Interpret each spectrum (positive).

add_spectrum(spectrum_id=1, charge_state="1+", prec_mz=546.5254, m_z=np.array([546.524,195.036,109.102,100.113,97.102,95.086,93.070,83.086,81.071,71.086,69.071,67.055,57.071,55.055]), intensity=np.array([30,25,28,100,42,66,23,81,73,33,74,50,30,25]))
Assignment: Small ions: 109.102 C8H13+, 100.113 C6H14N+, 97.102 C7H13+, 95.086 C7H11+, 93.070 C7H9+, 83.086 C6H11+, 81.071 C6H9+. Formula: undetermined. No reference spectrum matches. RT 16.7 min.

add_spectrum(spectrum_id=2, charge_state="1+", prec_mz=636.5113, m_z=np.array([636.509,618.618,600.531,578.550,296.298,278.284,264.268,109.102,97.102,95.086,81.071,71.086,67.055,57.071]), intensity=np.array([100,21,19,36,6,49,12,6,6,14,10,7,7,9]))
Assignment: Small ions: 109.102 C8H13+, 97.102 C7H13+, 95.086 C7H11+, 81.071 C6H9+, 71.086 C5H11+. Formula: undetermined. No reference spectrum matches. RT 16.7 min.

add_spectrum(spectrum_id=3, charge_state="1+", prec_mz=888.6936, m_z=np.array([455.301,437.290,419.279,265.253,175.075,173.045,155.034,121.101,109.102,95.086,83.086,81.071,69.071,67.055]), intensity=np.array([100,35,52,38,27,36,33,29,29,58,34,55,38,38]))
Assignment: Small ions: 121.101 C9H13+, 109.102 C8H13+, 95.086 C7H11+, 83.086 C6H11+, 81.071 C6H9+. Formula: undetermined. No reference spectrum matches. RT 16.9 min.

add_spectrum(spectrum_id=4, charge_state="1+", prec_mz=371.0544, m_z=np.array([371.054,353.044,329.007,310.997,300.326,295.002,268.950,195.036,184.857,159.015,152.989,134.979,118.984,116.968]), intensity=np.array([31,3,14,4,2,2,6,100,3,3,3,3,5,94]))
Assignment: Reads as metal adduct ion. Estimated probability 0.78. RT 16.9 min.

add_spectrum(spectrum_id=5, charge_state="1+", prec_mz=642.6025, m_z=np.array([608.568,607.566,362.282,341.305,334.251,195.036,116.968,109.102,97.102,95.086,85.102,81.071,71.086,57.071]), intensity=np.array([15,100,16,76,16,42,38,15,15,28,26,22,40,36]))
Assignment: Composition C39H80NO5+; not identified further. RT 16.9 min.

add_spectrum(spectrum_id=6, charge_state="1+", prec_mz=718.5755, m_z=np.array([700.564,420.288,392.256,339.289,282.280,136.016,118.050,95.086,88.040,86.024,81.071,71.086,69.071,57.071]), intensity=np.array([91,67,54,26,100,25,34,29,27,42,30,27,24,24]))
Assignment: Best ion formula, uncertain: C45H77NNaO4+. Another ion of the same compound would help confirm this. Estimated probability 0.82. RT 16.9 min.
Fragment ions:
m/z 57.071 C4H9+
m/z 69.071 C5H9+
m/z 71.086 C5H11+
m/z 81.071 C6H9+
m/z 86.024 C3H4NO2+
m/z 88.040 C3H6NO2+
m/z 95.086 C7H11+
m/z 118.050 C4H8NO3+
m/z 282.280 C18H36NO+
m/z 339.289 C19H40NaO3+

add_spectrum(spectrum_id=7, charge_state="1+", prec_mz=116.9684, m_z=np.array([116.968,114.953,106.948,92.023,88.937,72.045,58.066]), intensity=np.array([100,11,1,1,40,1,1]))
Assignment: Reads as inorganic or metal-containing ion. Estimated probability 0.80. RT 16.8 min.

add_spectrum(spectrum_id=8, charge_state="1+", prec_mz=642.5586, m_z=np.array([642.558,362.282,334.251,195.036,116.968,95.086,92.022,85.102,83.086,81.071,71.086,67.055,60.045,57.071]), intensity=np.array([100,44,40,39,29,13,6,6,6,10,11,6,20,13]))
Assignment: Small ions: 95.086 C7H11+, 85.102 C6H13+, 83.086 C6H11+, 81.071 C6H9+, 67.055 C5H7+. Formula: undetermined. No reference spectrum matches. RT 16.7 min.

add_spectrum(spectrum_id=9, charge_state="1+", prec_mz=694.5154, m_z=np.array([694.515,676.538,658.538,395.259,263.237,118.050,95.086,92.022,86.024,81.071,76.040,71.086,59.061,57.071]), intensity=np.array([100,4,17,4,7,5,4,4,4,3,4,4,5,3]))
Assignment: Small ions: 118.050 C4H8NO3+, 95.086 C7H11+, 86.024 C3H4NO2+, 81.071 C6H9+, 76.040 C2H6NO2+. Formula: undetermined. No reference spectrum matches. RT 16.8 min.

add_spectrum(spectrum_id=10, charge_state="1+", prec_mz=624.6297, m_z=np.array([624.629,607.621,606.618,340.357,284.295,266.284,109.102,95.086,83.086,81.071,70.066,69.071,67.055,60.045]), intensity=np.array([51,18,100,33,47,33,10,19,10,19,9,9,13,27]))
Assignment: Lipid Cer 40:0;O2 (C40H81NO3, [M+H]+); chains and positions are not fixed. RT 16.8 min.

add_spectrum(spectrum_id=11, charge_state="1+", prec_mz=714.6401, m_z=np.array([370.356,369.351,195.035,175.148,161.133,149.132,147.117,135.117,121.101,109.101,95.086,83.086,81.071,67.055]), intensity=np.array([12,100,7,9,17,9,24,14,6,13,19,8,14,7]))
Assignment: Best ion formula, uncertain: C46H84NO4+. RT 16.8 min.

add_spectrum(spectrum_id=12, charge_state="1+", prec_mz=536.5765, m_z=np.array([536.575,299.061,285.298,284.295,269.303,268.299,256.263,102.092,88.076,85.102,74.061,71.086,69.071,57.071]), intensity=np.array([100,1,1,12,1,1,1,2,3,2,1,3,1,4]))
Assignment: Ion C36H74NO+, likely [M+H]+ of C36H73NO; structure open. Estimated probability 0.97. RT 16.9 min.
Candidates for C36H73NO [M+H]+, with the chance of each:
N-octadecyloctadecanamide, CCCCCCCCCCCCCCCCCCNC(=O)CCCCCCCCCCCCCCCCC (0.43)
CCCCCCCCCCCCCCCCCCNC(=O)CCCCCCCCCCCCCCC(C)C (in silico) (0.06)
not listed (0.51)
Fragment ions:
m/z 57.071 C4H9+
m/z 69.071 C5H9+
m/z 71.086 C5H11+
m/z 74.061 C3H8NO+
m/z 85.102 C6H13+
m/z 88.076 C4H10NO+
m/z 102.092 C5H12NO+
m/z 536.575 C36H74NO+ (precursor)

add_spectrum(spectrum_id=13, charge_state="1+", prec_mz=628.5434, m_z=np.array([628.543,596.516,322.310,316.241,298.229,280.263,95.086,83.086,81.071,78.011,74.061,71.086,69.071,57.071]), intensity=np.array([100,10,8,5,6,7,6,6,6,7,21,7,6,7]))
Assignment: Small ions: 95.086 C7H11+, 83.086 C6H11+, 81.071 C6H9+, 74.061 C3H8NO+, 71.086 C5H11+, 69.071 C5H9+. Formula: undetermined. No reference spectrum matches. RT 16.9 min.

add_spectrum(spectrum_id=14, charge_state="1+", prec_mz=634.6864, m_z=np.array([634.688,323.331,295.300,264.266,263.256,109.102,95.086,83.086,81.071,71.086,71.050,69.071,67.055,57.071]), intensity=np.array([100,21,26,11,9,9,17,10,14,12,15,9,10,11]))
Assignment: Small ions: 109.102 C8H13+, 95.086 C7H11+, 83.086 C6H11+, 81.071 C6H9+. Formula: undetermined. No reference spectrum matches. RT 16.7 min.

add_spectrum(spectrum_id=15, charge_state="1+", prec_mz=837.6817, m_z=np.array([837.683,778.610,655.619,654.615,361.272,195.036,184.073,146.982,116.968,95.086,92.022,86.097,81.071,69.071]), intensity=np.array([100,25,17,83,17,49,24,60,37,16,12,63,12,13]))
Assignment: Best ion formula, uncertain: C47H95N2NaO6P+. This scan alone may not settle the call. Estimated probability 0.85. RT 16.7 min.
Fragment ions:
m/z 69.071 C5H9+
m/z 81.071 C6H9+
m/z 86.097 C5H12N+
m/z 95.086 C7H11+
m/z 361.272 C21H38NaO3+
m/z 778.610 C44H86NNaO6P+
m/z 837.683 C47H95N2NaO6P+ (precursor)

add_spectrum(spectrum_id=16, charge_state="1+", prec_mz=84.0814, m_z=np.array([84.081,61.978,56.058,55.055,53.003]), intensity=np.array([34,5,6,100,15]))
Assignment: Best ion formula, uncertain: C5H10N+. Estimated probability 0.85. RT 16.7 min.
Fragment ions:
m/z 55.055 C4H7+
m/z 84.081 C5H10N+ (precursor)

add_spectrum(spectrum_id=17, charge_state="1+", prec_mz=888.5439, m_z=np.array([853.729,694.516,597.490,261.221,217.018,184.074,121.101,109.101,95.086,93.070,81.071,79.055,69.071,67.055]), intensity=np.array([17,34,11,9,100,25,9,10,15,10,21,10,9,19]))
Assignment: Small ions: 121.101 C9H13+, 109.101 C8H13+, 95.086 C7H11+, 93.070 C7H9+, 81.071 C6H9+, 79.055 C6H7+. Formula: undetermined. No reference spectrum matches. RT 16.7 min.

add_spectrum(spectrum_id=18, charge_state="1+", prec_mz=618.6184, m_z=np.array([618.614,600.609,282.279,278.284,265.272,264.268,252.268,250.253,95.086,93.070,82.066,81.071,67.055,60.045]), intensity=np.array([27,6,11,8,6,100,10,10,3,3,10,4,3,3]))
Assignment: Composition C41H80NO2+; not identified further. RT 16.8 min.

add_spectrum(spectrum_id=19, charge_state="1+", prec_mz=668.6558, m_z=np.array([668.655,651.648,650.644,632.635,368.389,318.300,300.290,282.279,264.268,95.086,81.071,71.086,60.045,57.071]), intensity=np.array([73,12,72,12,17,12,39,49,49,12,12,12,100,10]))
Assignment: Probably Cer 42:0;O3, C42H85NO4, as [M+H]+. RT 16.8 min.

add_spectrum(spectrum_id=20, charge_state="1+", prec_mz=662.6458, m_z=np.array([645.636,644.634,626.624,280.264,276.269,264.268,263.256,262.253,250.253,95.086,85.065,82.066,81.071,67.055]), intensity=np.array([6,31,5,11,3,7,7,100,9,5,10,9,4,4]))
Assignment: Composition C43H84NO3+; not identified further. RT 16.9 min.

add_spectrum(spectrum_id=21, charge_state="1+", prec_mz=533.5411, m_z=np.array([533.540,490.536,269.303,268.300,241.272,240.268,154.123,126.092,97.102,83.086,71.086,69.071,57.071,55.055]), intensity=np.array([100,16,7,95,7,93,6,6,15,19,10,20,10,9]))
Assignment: Best ion formula, uncertain: C35H69N2O+. RT 16.8 min.

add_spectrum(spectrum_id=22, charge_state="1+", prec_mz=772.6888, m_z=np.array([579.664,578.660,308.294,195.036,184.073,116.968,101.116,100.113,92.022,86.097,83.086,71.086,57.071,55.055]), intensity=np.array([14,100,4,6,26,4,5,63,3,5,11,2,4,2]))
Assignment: Small ions: 100.113 C6H14N+, 83.086 C6H11+. Formula: undetermined. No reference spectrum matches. RT 16.7 min.

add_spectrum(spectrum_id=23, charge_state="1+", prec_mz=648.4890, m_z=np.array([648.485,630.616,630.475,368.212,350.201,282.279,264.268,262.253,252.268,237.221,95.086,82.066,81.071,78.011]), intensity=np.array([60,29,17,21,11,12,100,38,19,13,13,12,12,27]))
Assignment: Small ions: 95.086 C7H11+, 82.066 C5H8N+, 81.071 C6H9+. Formula: undetermined. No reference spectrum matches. RT 16.8 min.

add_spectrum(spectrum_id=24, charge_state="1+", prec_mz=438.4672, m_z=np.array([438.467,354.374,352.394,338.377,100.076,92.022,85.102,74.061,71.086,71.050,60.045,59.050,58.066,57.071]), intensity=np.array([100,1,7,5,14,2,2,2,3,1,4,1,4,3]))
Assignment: Ion C29H60NO+, likely [M+H]+ of C29H59NO; structure open. Estimated probability 0.70. RT 16.9 min.
Fragment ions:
m/z 57.071 C4H9+
m/z 58.066 C3H8N+
m/z 59.050 C3H7O+
m/z 60.045 C2H6NO+
m/z 71.050 C4H7O+
m/z 71.086 C5H11+
m/z 74.061 C3H8NO+
m/z 85.102 C6H13+
m/z 100.076 C5H10NO+
m/z 352.394 C24H50N+
m/z 354.374 C23H48NO+
m/z 438.467 C29H60NO+ (precursor)

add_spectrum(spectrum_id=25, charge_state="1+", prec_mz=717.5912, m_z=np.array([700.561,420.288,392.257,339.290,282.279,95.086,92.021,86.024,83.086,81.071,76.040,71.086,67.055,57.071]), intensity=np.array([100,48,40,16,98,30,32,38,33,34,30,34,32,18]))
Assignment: Small ions: 95.086 C7H11+, 86.024 C3H4NO2+, 83.086 C6H11+, 81.071 C6H9+, 76.040 C2H6NO2+, 71.086 C5H11+. Formula: undetermined. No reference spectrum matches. RT 16.8 min.

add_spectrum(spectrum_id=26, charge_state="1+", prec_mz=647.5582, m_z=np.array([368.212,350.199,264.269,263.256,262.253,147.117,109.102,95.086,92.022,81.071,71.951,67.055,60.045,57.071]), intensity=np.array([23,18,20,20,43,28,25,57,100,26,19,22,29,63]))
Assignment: Best ion formula, uncertain: C39H76NaO5+. This scan alone may not settle the call. RT 17.0 min.

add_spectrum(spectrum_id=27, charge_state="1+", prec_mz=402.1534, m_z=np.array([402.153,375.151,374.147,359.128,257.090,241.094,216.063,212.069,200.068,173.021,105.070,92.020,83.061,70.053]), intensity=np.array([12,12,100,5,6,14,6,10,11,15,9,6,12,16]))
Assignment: Small ions: 105.070 C8H9+, 83.061 C4H7N2+. Formula: undetermined. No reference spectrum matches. RT 16.7 min.

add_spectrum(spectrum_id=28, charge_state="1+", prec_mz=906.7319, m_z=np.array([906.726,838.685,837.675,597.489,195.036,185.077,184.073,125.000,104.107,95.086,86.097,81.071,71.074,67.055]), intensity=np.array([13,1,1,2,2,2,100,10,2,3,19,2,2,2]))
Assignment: Ion C54H101NO7P+, likely [M+H]+ of C54H100NO7P; structure open. Estimated probability 0.85. RT 16.8 min.
Fragment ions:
m/z 86.097 C5H12N+
m/z 125.000 C2H6O4P+
m/z 184.073 C5H15NO4P+
m/z 906.726 C54H101NO7P+ (precursor)

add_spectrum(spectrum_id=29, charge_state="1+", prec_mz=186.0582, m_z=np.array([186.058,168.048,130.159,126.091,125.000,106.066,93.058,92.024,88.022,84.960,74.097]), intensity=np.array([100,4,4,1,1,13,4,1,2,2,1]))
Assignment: Best ion formula, uncertain: C8H12NO2S+. Estimated probability 0.62. RT 16.8 min.
Fragment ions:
m/z 88.022 C3H6NS+
m/z 93.058 C6H7N+•
m/z 106.066 C7H8N+
m/z 126.091 C7H12NO+
m/z 168.048 C8H10NOS+
m/z 186.058 C8H12NO2S+ (precursor)

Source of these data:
Source: Homo sapiens
Instrument: Q-Exactive MS
Study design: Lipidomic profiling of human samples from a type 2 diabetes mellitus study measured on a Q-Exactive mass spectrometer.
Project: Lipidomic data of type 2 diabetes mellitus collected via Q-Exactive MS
